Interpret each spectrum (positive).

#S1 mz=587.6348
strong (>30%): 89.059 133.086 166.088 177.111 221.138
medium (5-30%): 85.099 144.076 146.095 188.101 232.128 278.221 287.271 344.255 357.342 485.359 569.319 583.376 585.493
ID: Small ions: 89.059 C4H9O2+. Possible markers: 89.059 (polyethylene glycol unit). Formula: undetermined. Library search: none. Observed at 6.5 min.

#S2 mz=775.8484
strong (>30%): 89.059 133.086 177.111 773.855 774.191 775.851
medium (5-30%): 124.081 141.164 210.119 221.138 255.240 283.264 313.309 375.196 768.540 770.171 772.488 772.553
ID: Small ions: 141.164 C10H21+, 89.059 C4H9O2+. Possible markers: 89.059 (polyethylene glycol unit). Formula: undetermined. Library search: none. Observed at 6.5 min.

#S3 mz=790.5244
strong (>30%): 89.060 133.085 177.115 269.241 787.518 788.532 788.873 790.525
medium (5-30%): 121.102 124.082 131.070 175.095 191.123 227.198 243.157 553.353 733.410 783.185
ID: Small ions: 121.102 C9H13+, 89.060 C4H9O2+. Possible markers: 89.060 (polyethylene glycol unit). Formula: undetermined. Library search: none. Observed at 6.5 min.

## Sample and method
Sample origin: Homo sapiens
MS platform: maXis
Study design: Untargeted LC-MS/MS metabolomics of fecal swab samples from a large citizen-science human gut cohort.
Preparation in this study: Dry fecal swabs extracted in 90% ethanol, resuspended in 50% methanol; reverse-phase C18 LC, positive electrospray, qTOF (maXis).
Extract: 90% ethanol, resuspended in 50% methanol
Clinical group: unhealthy (not otherwise specified)
Material: feces
Data set: AmericanGut3K dataset
